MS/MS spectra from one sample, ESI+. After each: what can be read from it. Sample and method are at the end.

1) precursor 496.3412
184.0757	100	C12H10NO+
104.1113	11
246.1292	10
365.1474	10
186.0773	10
127.0781	9
184.1077	9
261.2003	9
185.0838	8
223.0556	8
295.2349	8
178.9027	8
281.1477	8
436.2366	8
288.8792	8
320.0785	8
86.0972	7	C5H12N+
397.1117	7
252.1626	7
355.2148	7
277.1226	7
229.0988	7	C11H18O3P+
Identity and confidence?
Best ion formula, uncertain: C24H51NO7P+. Likely class: Glycerophospholipids. Estimated probability 0.87. It comes off at 402 s.

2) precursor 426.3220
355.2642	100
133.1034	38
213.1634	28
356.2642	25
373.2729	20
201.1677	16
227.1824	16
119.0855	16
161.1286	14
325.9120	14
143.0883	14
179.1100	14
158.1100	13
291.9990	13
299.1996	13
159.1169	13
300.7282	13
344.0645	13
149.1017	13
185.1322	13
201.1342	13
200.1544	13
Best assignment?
Likely cholic acid, CC(CCC(=O)O)C1CCC2C3C(O)CC4CC(O)CCC4(C)C3CC(O)C12C or a close isomer (C24H40O5, [M+NH4]+). Much of the strong signal is not assigned to this ion. It comes off at 333 s.

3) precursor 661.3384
209.1185	100	C12H17O3+
437.1941	85	C26H29O6+
135.0806	84	C9H11O+
438.1940	45
493.2616	41	C30H37O6+
494.2660	36	C30H38O6+•
325.1853	22	C14H29O8+
326.1798	21
136.0837	17
173.0958	16	C12H13O+
368.0895	15	C20H16O7+•
95.0501	14	C6H7O+
107.0725	14
191.1075	13	C12H15O2+
586.3403	13
452.8405	13
113.0254	12
332.7732	12
197.1512	12
91.0524	12
119.0829	12
129.0171	12	C5H5O4+
Best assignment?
Best ion formula, uncertain: C39H49O9+. A better scan would help confirm this. Estimated probability 0.72. It comes off at 373 s.
Possible structures for C39H48O9 [M+H]+ (probability): CC(C)(c1ccc(OCC(O)CO)cc1)c1ccc(OCC(O)COc2ccc(C(C)(C)c3ccc(OCC(O)CO)cc3)cc2)cc1 0.24; COC(O)COc1ccc(C(C)(C)c2ccc(OCC(O)COc3ccc(C(C)(C)c4ccc(OCC(O)OC)cc4)cc3)cc2)cc1 0.05; not listed 0.71

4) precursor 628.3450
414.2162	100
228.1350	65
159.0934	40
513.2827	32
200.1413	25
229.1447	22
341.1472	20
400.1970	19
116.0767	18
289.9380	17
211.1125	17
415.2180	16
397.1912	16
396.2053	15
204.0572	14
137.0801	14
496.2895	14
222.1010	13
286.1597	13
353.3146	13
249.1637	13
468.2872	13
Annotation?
No annotation. It comes off at 238 s.

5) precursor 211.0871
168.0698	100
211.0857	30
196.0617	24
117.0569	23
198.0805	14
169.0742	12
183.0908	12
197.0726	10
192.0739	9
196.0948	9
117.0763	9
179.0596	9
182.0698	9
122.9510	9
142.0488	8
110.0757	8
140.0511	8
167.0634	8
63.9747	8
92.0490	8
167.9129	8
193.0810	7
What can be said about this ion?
C13H11N2O+; most likely C13H10N2O as [M+H]+. No structure assigned. It comes off at 154 s.

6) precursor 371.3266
268.2647	100	C17H34NO+
269.2674	23
211.2043	10	C14H27O+
163.1509	7
109.1060	6
124.0887	6
225.9324	6
255.1096	6
207.1006	6
210.1872	6
268.3247	5
270.2710	5
85.1058	5
123.1179	5	C9H15+
147.0818	5
137.0007	5
140.0021	5
273.1888	5
246.9249	5
107.0889	4
108.0847	4
136.9263	4
What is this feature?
Best ion formula, uncertain: C21H43N2O3+. Estimated probability 0.90. It comes off at 365 s.

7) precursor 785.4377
359.1566	100
262.1064	22
226.1160	20
328.2229	17
329.2258	16
310.2108	15	C16H28N3O3+
360.1597	15
785.4332	14	C35H61N8O12+ precursor
458.2213	12
409.2917	11
85.0544	11
244.0999	11
458.2663	11	C25H36N3O5+
157.0819	11
311.2184	10
235.1462	10	C18H19+
213.1601	10	C11H21N2O2+
290.0626	10
399.3335	10
199.1830	9
237.0705	9
129.1027	9	C6H13N2O+
Best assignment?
C35H61N8O12+; most likely C35H60N8O12 as [M+H]+. No structure assigned. A better scan would help confirm this. Estimated probability 0.89. It comes off at 205 s.

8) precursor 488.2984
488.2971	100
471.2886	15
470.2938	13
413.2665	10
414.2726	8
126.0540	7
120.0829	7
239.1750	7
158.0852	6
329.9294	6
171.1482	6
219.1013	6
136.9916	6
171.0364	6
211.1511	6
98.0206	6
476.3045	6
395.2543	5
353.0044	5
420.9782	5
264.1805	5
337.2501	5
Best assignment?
Composition C26H43NNaO6+; not identified further. It comes off at 302 s.

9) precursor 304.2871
256.2630	100	C16H34NO+ (loss of CH4O2)
304.2871	23	C17H38NO3+ precursor
88.0767	12	C4H10NO+
110.0007	12
257.2601	11
118.0848	11	C5H12NO2+
176.0455	10
273.1366	10
286.2636	9
287.2734	9
188.1493	9
125.0561	9
192.8903	9
246.9658	9
283.1477	9
210.2163	8
286.2871	8
216.1075	7
274.9925	7
224.2329	7
156.0822	7
249.1824	7
What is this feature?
C17H38NO3+; most likely C17H37NO3 as [M+H]+. No structure assigned. A better scan would help confirm this. Estimated probability 0.70. It comes off at 360 s.

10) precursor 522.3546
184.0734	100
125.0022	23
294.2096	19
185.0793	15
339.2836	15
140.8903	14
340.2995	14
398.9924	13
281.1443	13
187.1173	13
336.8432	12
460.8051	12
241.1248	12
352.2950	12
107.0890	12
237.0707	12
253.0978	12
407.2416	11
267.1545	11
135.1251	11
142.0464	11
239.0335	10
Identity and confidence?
Composition C26H53NO7P+; not identified further. It comes off at 414 s.

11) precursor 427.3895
324.3257	100	C21H42NO+
203.0559	12
151.1451	11
406.0992	11
338.2273	11
423.1914	10
147.0771	10	C5H11N2O3+
263.0991	10
247.0844	10
317.1726	10
321.2318	10
325.3294	10
259.1579	9
211.0817	9
352.2054	9
293.1688	9
135.1136	9	C5H15N2O2+
329.1895	9
289.1395	8
241.1032	8
280.1420	8
220.1057	8
What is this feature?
C25H51N2O3+; most likely C25H50N2O3 as [M+H]+. No structure assigned. Estimated probability 0.79. It comes off at 409 s.
Possible structures for C25H50N2O3 [M+H]+ (probability): carboxymethyl-dimethyl-[3-(octadecanoylamino)propyl]azanium, CCCCCCCCCCCCCCCCCC(=O)NCCC[N+](C)(C)CC(=O)[O-] 0.29; CC(C)CCCCCCCCCCCCCCC(=O)NCCC[N+](C)(C)CC(=O)[O-] 0.06; not listed 0.65

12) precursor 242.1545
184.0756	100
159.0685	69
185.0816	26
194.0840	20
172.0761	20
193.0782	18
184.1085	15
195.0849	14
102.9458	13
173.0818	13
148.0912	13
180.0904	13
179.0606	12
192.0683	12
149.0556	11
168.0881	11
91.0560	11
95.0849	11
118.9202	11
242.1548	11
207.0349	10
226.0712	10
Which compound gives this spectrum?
Candidate ion formulas, none certain: C16H20NO+ (35% of fragment height). The first would be C16H19NO as [M+H]+. Assuming C16H20NO+: assigned ions: 184.0756 C12H10NO+, 172.0761 C11H10NO+, 95.0849 C7H11+. It comes off at 322 s.

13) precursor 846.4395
437.1944	100	C26H29O6+
415.2114	47	C24H31O6+
119.0856	19	C9H11+
416.2168	18
437.2571	17	C27H35NO4+•
295.1223	16
135.0795	16	C9H11O+
225.1475	13	C13H21O3+
467.3065	13
184.0762	12	C12H10NO+
565.1171	12	C28H23NO12+•
757.4266	12	C46H61O9+ (loss of C2H3NO3)
419.4052	11
433.2484	11	C24H35NO6+•
207.0722	11
120.0925	10	C9H12+•
493.2585	10	C30H37O6+
415.3322	10	C31H43+
513.2750	10
597.9490	10
661.1855	10
161.9018	9
Annotation?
Best ion formula, uncertain: C48H64NO12+. Another ion of the same compound would help confirm this. Estimated probability 0.73. It comes off at 373 s.

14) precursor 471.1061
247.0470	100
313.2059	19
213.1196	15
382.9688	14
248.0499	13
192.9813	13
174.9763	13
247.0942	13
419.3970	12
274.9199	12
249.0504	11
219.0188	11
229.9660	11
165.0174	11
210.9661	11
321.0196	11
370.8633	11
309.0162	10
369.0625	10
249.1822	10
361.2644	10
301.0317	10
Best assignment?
Tentatively phenazine-1-carboxylic acid, O=C(O)c1cccc2nc3ccccc3nc12 or a related isomer (C13H8N2O2, [2M+Na]+). Another ion of the same compound would help confirm this. Estimated probability 0.64. It comes off at 287 s.

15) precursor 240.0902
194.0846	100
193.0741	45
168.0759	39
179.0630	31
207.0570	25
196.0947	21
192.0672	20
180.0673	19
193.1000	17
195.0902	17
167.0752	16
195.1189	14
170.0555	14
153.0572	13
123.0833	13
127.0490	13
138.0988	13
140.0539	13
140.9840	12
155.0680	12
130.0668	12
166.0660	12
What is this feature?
Neutral losses: CH2O2 to 194.0846. It comes off at 353 s.

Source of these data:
Organism or sample type: Pseudomonas aeruginosa
Instrument: maXis
Run details: treatment: bicarbonate; strain: PACF08
Project: Bicarbonate and Pseudomonas 3D
